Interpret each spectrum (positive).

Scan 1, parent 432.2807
133.0851 100 C6H13O3+
415.2561 69
89.0588 64 C4H9O2+
177.1099 26
134.0882 15
432.2769 12 C18H42NO10+ precursor
416.2613 10
265.1692 8
371.2300 8
87.0424 7
283.1804 7
327.1988 7 C14H31O8+
337.1457 7
221.1265 7
103.0402 6
381.1970 6
417.2614 6
430.1677 6
286.1283 6
153.0724 5
365.1023 5
416.2008 5
236.0812 5
309.1381 5
90.0541 5 C3H8NO2+
158.0972 5
249.1150 5
219.1267 5
232.1221 5
84.0447 5 C4H6NO+
358.2091 5
394.1605 5
176.1046 5
241.0149 5
260.1031 5
127.0294 5
Interpretation: Best ion formula, uncertain: C18H42NO10+. A better scan would help confirm this. Estimated probability 0.81. RT 44 s.

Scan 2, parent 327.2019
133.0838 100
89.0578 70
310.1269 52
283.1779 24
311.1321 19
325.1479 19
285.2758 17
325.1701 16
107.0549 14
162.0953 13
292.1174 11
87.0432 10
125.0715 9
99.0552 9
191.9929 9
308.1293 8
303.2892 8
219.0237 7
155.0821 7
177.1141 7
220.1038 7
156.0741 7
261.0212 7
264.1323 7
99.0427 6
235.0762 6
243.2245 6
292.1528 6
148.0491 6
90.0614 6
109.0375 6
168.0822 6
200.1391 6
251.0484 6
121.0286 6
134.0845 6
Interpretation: Best ion formula, uncertain: C14H31O8+. A better scan would help confirm this. Some main peaks are unassigned, so the spectrum may be mixed. RT 42 s.

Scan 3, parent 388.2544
133.0852 100 C6H13O3+ (piece *CCOCCOCCO)
89.0587 69 C4H9O2+ (piece *CCOCCO)
371.2271 69 C16H35O9+
177.1103 37 C8H17O4+ (piece *CCOCCOCCOCCO)
283.1722 16
221.1359 11
195.1168 9 C15H15+
151.0367 8
372.2293 8
134.0863 8
271.1442 8
87.0472 8
95.8748 7
109.0978 7
166.0946 7
157.0770 7
290.1367 7
372.1891 7
259.1500 7
112.0809 6
117.0609 6
158.1574 6
275.1066 6
323.2236 6
239.1481 6 C10H23O6+ (piece *OCCOCCOCCOCCOCCO)
327.1987 6 C14H31O8+ (piece *OCCOCCOCCOCCOCCOCCOCCO)
342.1509 6
360.1935 6
328.2097 6
388.2524 6 C16H38NO9+ precursor
353.9433 6
124.0729 5
228.1190 5
349.1648 5
209.0068 5
386.1158 5
Interpretation: Likely Octaethylene glycol, OCCOCCOCCOCCOCCOCCOCCOCCO (C16H34O9, [M+NH4]+). A better scan would help confirm this. Estimated probability 0.79. RT 43 s.
Ranked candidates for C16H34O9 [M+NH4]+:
- Octaethylene glycol, OCCOCCOCCOCCOCCOCCOCCOCCO, p=0.79
- other, p=0.21

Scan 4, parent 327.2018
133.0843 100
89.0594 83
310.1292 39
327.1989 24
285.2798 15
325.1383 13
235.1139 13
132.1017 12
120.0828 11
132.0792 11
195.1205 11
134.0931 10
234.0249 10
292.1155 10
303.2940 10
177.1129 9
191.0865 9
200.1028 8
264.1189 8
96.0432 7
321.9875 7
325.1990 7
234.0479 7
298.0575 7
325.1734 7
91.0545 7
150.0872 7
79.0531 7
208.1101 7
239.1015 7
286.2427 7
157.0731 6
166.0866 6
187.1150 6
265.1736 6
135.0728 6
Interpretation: By mass alone: 132.1017 C6H14NO2+, 89.0594 C4H9O2+. RT 44 s.

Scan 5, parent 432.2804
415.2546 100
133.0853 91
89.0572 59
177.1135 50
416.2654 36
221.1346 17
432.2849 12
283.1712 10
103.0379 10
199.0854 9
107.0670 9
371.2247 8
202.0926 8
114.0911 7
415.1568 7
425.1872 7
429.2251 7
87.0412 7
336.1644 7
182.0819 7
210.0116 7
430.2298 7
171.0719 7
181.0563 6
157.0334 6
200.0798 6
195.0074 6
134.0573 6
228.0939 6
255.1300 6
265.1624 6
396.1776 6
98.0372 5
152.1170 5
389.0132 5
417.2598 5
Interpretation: Best ion formula, uncertain: C18H42NO10+. A better scan would help confirm this. RT 42 s.

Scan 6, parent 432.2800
415.2548 100
89.0583 76 C4H9O2+
133.0847 63 C6H13O3+
177.1121 45 C8H17O4+
221.1405 22 C13H19NO2+•
416.2610 22
239.1460 14
283.1687 10
430.1246 10
134.0843 9
154.9333 9
432.2751 8 C18H42NO10+ precursor
371.2218 8
297.1424 7
413.1797 7
200.0851 6
218.9932 6
316.0291 6
287.0901 5
381.1146 5
121.0845 5 C5H13O3+
351.0160 5
414.1830 5
169.0944 5
267.0287 5
167.0724 5
170.0811 5 C8H12NO3+
206.8711 5
224.1015 5
295.0950 5
396.1585 5
154.0489 5 C7H8NO3+
162.0539 5 C9H8NO2+
201.0973 5
222.0791 5
300.1104 5
Interpretation: Best ion formula, uncertain: C18H42NO10+. A better scan would help confirm this. Estimated probability 0.81. RT 43 s.

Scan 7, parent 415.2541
89.0592 100 C4H9O2+
133.0855 99 C6H13O3+
177.1111 24 C8H17O4+
90.0646 16
415.2484 12 C18H39O10+ precursor
134.0885 12
197.0431 11 C9H9O5+
178.1160 11
227.0223 6
413.1822 6
274.1986 5
371.2224 5
124.0098 5
239.1441 5
252.1085 5
242.0816 5
121.0350 5
185.0197 5
241.0069 5
311.1276 5
327.2021 5
337.0515 5
181.0766 4
352.0094 4
144.0540 4
189.0434 4
249.1418 4
97.1008 4 C7H13+
122.0602 4
148.0627 4
175.1012 4
203.1404 4
283.1778 4
400.2029 4
101.0614 4
294.0961 4
Interpretation: Tentatively Nonaethylene glycol, OCCOCCOCCOCCOCCOCCOCCOCCOCCO (C18H38O10, [M+H]+). A better scan would help confirm this. Estimated probability 0.59. RT 37 s.
Ranked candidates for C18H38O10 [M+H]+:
- Nonaethylene glycol, OCCOCCOCCOCCOCCOCCOCCOCCOCCO, p=0.59
- OCCOCCOCCOCC(COCCO)COCCOCCOCCO, p=0.03
- other, p=0.38

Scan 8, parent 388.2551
371.2274 100
133.0851 75 C6H13O3+
89.0591 45 C4H9O2+
177.1141 42 C11H15NO+•
372.2342 21
129.0526 13
327.2050 13
103.0405 12
221.1401 11
283.1812 9
388.2555 9 C16H38NO9+ precursor
90.0649 8
373.2328 8
147.0674 8
86.9393 7
371.1815 7
273.2520 6
117.0688 6 C9H9+
176.1123 6
189.0685 6
369.3472 6
195.1170 6
270.1293 6
340.1761 6
158.0974 6
227.0977 6
172.0776 5
208.0101 5
275.1543 5
283.2617 5
86.0969 5
130.0875 5
148.0363 5
177.8614 5
261.1471 5
220.1249 5
Interpretation: Best ion formula, uncertain: C16H38NO9+. A better scan would help confirm this. Estimated probability 0.69. RT 42 s.

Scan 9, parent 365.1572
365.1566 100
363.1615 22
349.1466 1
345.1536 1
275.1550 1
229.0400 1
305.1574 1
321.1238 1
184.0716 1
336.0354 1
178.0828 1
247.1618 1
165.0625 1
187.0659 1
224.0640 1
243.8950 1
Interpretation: Best ion formula, uncertain: C14H30KO8+. This ion alone may not settle the call. RT 36 s.

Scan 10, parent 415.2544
89.0589 100 C4H9O2+ (piece *CCOCCO)
133.0854 64 C6H13O3+ (piece *CCOCCOCCO)
177.1109 55 C8H17O4+ (piece *CCOCCOCCOCCO)
415.2527 13 C18H39O10+ precursor
131.0700 11 C6H11O3+
413.1853 9
232.0763 8
197.0441 7 C9H9O5+
87.0427 7 C4H7O2+
324.8444 7
371.2348 7
179.1170 6
235.0804 6
327.2111 6
175.0942 6
111.0500 6
413.1325 6
181.0518 6
221.1361 6
207.0386 5
270.0104 5
90.0566 5
394.1602 5
230.1108 5
159.1228 5
240.1173 5
343.0670 5
135.1019 5 C6H15O3+ (piece *CCOCCOCCO)
147.0391 5
134.0852 5
169.1195 5
263.0953 5
327.0456 5
149.1375 4
260.0963 4
159.9770 4
Interpretation: Likely Nonaethylene glycol, OCCOCCOCCOCCOCCOCCOCCOCCOCCO (C18H38O10, [M+H]+). Estimated probability 0.79. RT 40 s.
Ranked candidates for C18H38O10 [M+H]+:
- Nonaethylene glycol, OCCOCCOCCOCCOCCOCCOCCOCCOCCO, p=0.79
- OCCOCCOCCOCC(COCCO)COCCOCCOCCO, p=0.04
- other, p=0.17

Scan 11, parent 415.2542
89.0588 100 C4H9O2+ (piece *CCOCCO)
133.0845 91 C6H13O3+ (piece *CCOCCOCCO)
177.1093 17
415.2527 16 C18H39O10+ precursor
178.1151 10
221.1369 9 C10H21O5+ (piece *CCOCCOCCOCCOCCO)
327.2051 7
90.0622 6
156.0645 6
413.1793 5
340.1215 5
109.0031 5
132.1030 5
212.1291 4
286.1333 4
335.9291 4
371.2294 4
87.0458 4
297.0598 4
309.1950 4
333.0413 4
167.0452 4
173.0120 4
190.0480 4
298.9606 4
178.0591 4
134.0891 4
214.1107 4
253.0686 4
85.0263 3
125.0313 3
161.9880 3
175.0926 3
176.0822 3
177.0264 3
239.1460 3
Interpretation: Likely Nonaethylene glycol, OCCOCCOCCOCCOCCOCCOCCOCCOCCO (C18H38O10, [M+H]+). Likely class: Organooxygen compounds. A better scan would help confirm this. Estimated probability 0.90. RT 41 s.
Ranked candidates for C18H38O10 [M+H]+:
- Nonaethylene glycol, OCCOCCOCCOCCOCCOCCOCCOCCOCCO, p=0.90
- other, p=0.10

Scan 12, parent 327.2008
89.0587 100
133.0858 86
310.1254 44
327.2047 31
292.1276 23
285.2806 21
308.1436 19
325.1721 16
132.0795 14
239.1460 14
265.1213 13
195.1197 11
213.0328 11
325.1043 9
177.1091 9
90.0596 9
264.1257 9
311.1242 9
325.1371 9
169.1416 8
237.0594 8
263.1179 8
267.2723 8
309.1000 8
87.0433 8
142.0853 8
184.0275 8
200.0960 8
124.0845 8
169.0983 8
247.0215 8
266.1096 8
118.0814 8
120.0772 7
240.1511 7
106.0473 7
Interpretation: heptaethylene glycol, OCCOCCOCCOCCOCCOCCOCCO; C14H30O8, [M+H]+. No standard was run. RT 43 s.

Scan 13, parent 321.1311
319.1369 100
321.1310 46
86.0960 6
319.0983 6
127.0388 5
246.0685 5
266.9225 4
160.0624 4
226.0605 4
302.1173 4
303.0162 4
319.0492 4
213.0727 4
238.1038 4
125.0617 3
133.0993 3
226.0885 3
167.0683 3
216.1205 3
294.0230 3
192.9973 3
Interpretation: By mass alone: 127.0388 C6H7O3+, 86.0960 C5H12N+. RT 43 s.

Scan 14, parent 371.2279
133.0859 100 C6H13O3+
89.0590 58 C4H9O2+
177.1111 35 C8H17O4+
371.2290 23 C16H35O9+ precursor
197.0424 22
129.0549 12 C6H9O3+
221.1343 11
178.0705 7
369.1779 7
283.1757 7
198.0457 6
127.0420 6
87.0426 5
352.1403 5
183.0216 5
235.1138 5
175.0450 5
151.0854 4
307.1452 4
120.0804 4
86.0942 4
224.0416 4
178.0024 4
277.0226 4
329.1042 4
270.1577 4
128.9810 4
284.1808 4
234.0652 4
369.3700 4
169.0782 4
222.1428 4
279.1341 4
91.0745 4
296.1330 4
93.0700 3
Interpretation: Best ion formula, uncertain: C16H35O9+. A better scan would help confirm this. Estimated probability 0.85. RT 39 s.

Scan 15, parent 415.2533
89.0583 100 C4H9O2+
133.0853 70 C6H13O3+
415.2491 14 C18H39O10+ precursor
134.0882 10
107.0719 9
221.1321 9 C17H17+
88.1114 7
87.0425 7
371.2451 6
162.0797 6
166.0832 6
172.1033 6
267.0767 6
132.0650 6
81.0325 5 C5H5O+
178.1143 5
198.0921 5
239.1485 5 C10H23O6+
396.1363 5
413.1625 4
255.1227 4
258.1429 4
371.1097 4
188.0671 4
265.1635 4
175.1452 4
180.1091 4
189.1223 4
274.0587 4
287.0876 4
177.1094 4
286.1181 4
193.1036 3
302.0284 3
272.1347 3
324.0115 3
Interpretation: Tentatively Nonaethylene glycol, OCCOCCOCCOCCOCCOCCOCCOCCOCCO (C18H38O10, [M+H]+). A better scan would help confirm this. Estimated probability 0.59. RT 40 s.
Ranked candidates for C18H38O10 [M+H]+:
- Nonaethylene glycol, OCCOCCOCCOCCOCCOCCOCCOCCOCCO, p=0.59
- OCCOCCOCCOCC(COCCO)COCCOCCOCCO, p=0.03
- other, p=0.38

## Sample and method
Organism: Homo sapiens
Mass spectrometer: maXis
Study design: Fecal samples from American Gut Project participants, a subset chosen for high or low plant consumption.
Preparation in this study: Fecal samples extracted with ethanol; C18 reversed-phase UPLC on a Bruker maXis Impact, positive-mode LC-MS/MS.
Material: feces
Method: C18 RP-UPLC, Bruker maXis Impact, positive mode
Extract: ethanol
Study: AGP high/low plant consumption subset
MassIVE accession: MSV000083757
